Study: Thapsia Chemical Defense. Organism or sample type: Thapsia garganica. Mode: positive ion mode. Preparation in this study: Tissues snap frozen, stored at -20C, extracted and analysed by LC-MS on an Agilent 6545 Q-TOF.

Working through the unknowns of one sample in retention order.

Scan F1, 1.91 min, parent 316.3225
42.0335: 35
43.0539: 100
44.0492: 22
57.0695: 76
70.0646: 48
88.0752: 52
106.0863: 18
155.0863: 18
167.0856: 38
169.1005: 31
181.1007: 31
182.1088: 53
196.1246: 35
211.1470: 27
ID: C19H42NO2+; most likely C19H41NO2 as [M+H]+. No structure assigned. This scan alone may not settle the call. (p = 0.72).
Possible structures (probability): 2-[2-hydroxyethyl(pentadecyl)amino]ethanol, CCCCCCCCCCCCCCCN(CCO)CCO as [M+H]+: 24% | FA 19:0, CCCCCCCCCCCCCCCCCCC(=O)O as [M+NH4]+: 8% | Methyl stearate, CCCCCCCCCCCCCCCCCC(=O)OC as [M+NH4]+: 7% | something else: 61%

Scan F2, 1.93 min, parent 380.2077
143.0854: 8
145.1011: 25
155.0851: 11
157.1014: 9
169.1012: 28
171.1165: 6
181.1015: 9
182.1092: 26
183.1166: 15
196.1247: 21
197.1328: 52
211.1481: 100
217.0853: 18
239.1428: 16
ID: Ion formula probably C20H30NO6+. (p = 0.56)

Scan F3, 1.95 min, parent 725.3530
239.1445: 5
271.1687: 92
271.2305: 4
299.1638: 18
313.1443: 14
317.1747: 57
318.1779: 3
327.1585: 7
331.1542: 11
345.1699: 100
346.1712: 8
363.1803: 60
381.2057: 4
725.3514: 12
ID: Ion formula probably C40H53O12+. (p = 0.65)

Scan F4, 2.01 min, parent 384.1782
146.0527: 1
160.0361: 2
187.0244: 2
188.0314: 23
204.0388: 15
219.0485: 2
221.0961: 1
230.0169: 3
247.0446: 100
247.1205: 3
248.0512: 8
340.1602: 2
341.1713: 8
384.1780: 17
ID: C20H27NNaO5+; most likely C20H27NO5 as [M+Na]+. No structure assigned. (p = 0.73)

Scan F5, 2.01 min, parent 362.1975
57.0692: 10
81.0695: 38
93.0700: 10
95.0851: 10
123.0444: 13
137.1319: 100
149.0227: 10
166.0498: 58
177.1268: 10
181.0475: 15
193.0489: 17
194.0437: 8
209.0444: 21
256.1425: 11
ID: Ion formula probably C20H28NO5+. (p = 0.59)

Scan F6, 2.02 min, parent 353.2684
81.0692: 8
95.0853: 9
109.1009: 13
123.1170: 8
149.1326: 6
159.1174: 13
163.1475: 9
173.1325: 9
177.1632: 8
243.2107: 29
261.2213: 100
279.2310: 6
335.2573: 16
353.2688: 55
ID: Precursor loses H2O to 335.2573. A weak lead: MG 18:3, C21H36O4, [M+H]+. (p = 0.51)

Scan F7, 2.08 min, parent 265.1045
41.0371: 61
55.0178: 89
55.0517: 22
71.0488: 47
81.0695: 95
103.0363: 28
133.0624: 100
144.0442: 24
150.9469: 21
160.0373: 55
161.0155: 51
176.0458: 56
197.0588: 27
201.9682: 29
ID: Precursor loses C5H8O4 to 133.0624. Ion formula probably C12H18NaO5+. This scan alone may not settle the call.

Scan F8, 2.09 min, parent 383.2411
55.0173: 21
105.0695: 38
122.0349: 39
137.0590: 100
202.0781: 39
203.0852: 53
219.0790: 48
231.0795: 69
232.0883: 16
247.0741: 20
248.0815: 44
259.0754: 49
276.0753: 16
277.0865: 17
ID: The ion is C19H36NaO6+. This ion alone may not settle the call.

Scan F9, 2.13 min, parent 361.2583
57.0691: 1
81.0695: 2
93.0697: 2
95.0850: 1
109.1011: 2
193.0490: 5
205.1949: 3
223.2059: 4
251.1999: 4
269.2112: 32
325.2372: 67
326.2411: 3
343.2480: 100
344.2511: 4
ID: Precursor loses 2 H2O to 325.2372. A weak lead: MG 16:1;O2, C19H36O6, [M+H]+. (p = 0.61)

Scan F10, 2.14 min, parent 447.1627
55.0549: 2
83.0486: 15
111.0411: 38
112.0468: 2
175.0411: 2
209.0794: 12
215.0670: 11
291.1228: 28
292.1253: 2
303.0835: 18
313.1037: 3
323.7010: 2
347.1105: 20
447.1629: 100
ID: C21H28NaO9+; most likely C21H28O9 as [M+Na]+. No structure assigned. (p = 0.88).
Possible structures for C21H28O9 [M+Na]+ (probability): CC=C(C)C(=O)OC(c1cc(OC)c2c(c1)OCO2)C(C)OC(=O)C(C)(O)C(C)O (in silico): 16% | something else: 84%

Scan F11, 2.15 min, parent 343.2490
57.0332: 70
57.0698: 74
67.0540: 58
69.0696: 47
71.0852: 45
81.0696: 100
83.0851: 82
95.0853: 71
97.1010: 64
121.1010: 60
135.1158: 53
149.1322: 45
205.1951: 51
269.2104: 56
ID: C19H35O5+; most likely C19H34O5 as [M+H]+. No structure assigned. (p = 0.80)

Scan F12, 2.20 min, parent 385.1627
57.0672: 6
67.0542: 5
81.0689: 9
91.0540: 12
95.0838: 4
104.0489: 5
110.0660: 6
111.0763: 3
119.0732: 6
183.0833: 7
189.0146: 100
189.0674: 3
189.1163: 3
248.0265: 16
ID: C20H26NaO6+; most likely C20H26O6 as [M+Na]+. No structure assigned. This ion alone may not settle the call. (p = 0.87)

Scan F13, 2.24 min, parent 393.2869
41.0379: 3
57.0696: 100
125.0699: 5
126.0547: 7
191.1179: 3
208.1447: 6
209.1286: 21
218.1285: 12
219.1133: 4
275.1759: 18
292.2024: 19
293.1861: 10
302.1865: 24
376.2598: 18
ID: Precursor loses NH3 to 376.2598. Likely CC(C)(C)C(=O)Nc1cc(NC(=O)C(C)(C)C)cc(NC(=O)C(C)(C)C)c1 (C21H33N3O3, [M+NH4]+). (p = 0.71).
Possible structures for C21H33N3O3 [M+NH4]+ (probability): CC(C)(C)C(=O)Nc1cc(NC(=O)C(C)(C)C)cc(NC(=O)C(C)(C)C)c1: 71% | CC(C)(C)C(=O)Nc1cccc(NC(=O)C(C)(C)C)c1NC(=O)C(C)(C)C: 4% | something else: 25%

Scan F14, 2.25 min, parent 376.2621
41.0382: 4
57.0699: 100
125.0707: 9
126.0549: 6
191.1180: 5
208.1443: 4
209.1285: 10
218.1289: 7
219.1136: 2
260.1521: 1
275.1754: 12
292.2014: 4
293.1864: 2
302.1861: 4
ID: Low-mass fragments fit 126.0549 C6H8NO2+, 125.0707 C6H9N2O+, 57.0699 C4H9+. Formula: undetermined. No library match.

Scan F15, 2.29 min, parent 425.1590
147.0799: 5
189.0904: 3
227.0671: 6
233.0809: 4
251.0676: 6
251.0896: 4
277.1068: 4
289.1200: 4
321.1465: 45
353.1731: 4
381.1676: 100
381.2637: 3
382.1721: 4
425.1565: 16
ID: Precursor loses CO2 to 381.1676. Ion formula probably C22H26NaO7+. This scan alone may not settle the call. (p = 0.70)

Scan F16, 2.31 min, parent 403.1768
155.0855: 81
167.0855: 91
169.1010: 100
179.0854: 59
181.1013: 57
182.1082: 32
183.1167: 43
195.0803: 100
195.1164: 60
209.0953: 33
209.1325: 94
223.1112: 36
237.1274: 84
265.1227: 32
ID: Low-mass fragments fit 169.1010 C13H13+, 155.0855 C12H11+. Formula candidates: C22H27O7+ (96% of fragment height). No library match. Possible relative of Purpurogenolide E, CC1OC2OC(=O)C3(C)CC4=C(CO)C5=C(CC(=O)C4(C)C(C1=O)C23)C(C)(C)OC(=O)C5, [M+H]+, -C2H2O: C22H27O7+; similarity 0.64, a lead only.

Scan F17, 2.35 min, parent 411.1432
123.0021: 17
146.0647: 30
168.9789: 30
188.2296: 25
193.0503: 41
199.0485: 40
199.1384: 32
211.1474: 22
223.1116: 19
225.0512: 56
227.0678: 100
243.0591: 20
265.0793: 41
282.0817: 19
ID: Ion formula probably C21H24NaO7+. This scan alone may not settle the call. Much of the strong signal is not assigned to this ion.

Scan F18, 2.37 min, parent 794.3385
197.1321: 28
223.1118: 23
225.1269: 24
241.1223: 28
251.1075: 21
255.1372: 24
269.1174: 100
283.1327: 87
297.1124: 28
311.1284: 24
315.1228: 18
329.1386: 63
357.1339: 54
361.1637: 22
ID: Tentatively CCC(C)C(=O)OC1C(OC(C)=O)c2c(ccc3ccc(=O)oc23)OC1(C)C or a related isomer (C21H24O7, [2M+NH4]+). This ion alone may not settle the call. (p = 0.58)

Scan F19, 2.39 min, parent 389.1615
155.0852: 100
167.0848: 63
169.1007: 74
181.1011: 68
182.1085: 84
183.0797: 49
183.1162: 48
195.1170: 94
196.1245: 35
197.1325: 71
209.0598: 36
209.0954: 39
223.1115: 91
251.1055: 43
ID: Likely calcium adduct ion: CaC18H27N3O4+. (p = 0.66)

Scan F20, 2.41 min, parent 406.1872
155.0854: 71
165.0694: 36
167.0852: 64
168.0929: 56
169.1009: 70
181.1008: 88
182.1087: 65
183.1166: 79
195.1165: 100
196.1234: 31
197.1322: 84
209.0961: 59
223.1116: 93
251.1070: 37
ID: Likely calcium adduct ion: CaC17H34O8+. (p = 0.76)

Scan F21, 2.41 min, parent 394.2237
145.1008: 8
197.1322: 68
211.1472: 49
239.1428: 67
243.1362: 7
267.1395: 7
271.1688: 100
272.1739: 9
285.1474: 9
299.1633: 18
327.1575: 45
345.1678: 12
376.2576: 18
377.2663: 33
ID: C21H32NO6+; most likely C21H28O6 as [M+NH4]+. No structure assigned. This scan alone may not settle the call. (p = 0.90)

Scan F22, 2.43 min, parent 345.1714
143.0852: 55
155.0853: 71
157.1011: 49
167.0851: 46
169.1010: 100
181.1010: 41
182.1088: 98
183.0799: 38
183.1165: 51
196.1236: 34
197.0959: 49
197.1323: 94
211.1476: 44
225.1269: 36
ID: Likely calcium adduct ion: CaC17H27N3O2+. (p = 0.65)

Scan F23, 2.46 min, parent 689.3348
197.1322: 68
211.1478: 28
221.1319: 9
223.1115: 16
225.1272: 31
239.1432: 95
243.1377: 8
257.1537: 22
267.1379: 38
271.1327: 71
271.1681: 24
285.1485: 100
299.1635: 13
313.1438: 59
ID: Formula candidates: C28H53N2O17+ (100% of fragment height). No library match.

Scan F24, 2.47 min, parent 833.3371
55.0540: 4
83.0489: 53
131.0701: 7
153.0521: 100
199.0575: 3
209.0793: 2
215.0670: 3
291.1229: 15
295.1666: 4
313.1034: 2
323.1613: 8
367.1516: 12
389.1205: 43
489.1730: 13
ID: Low-mass fragments fit 131.0701 C6H11O3+, 83.0489 C5H7O+. Formula: undetermined. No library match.

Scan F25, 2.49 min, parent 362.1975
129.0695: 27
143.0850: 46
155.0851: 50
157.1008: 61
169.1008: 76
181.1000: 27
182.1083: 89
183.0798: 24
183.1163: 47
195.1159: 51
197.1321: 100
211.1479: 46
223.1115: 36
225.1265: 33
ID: Likely calcium adduct ion: CaC16H34O6+. (p = 0.69)

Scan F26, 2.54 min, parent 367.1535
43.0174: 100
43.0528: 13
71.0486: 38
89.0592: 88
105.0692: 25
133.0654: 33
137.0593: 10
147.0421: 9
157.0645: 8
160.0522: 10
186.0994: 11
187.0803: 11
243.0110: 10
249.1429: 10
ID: Ion formula probably C20H24NaO5+. This scan alone may not settle the call. (p = 0.75)

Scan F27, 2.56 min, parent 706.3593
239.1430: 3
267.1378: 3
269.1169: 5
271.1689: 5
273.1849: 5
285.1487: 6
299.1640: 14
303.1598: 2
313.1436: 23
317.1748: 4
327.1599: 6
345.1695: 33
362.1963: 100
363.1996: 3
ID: C40H52NO10+; most likely C20H24O5 as [2M+NH4]+. No structure assigned. This ion alone may not settle the call. (p = 0.77)

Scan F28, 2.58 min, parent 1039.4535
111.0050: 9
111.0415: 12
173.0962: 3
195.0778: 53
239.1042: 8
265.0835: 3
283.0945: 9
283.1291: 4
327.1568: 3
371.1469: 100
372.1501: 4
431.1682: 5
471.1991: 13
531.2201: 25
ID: Ion formula probably C52H72NaO20+. (p = 0.54).
Possible structures for C26H36O10 [2M+Na]+ (probability): Nortrilobolide, CC=C(C)C(=O)OC1CC2C(=C1C)C1OC(=O)C(C)(O)C1(O)C(OC(=O)CCC)CC2(C)OC(C)=O: 24% | something else: 76%

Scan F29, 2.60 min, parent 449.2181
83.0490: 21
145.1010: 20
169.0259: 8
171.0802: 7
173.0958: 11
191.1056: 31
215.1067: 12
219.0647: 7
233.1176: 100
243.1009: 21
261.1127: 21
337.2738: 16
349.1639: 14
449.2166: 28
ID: Ion formula probably C24H33O8+. This scan alone may not settle the call. (p = 0.77).
Possible structures for C24H32O8 [M+H]+ (probability): C=C1C(=O)OC2CC(C)C=CC(=O)C(C)(O)C(OC(=O)C3CC3)C(OC(=O)CC(C)C)C12: 10% | C=C(C)C(=O)OC1C2C(=C)C(=O)OC2CC(C)C=CC(=O)C(C)(O)C1OC(=O)CC(C)C: 8% | something else: 82%
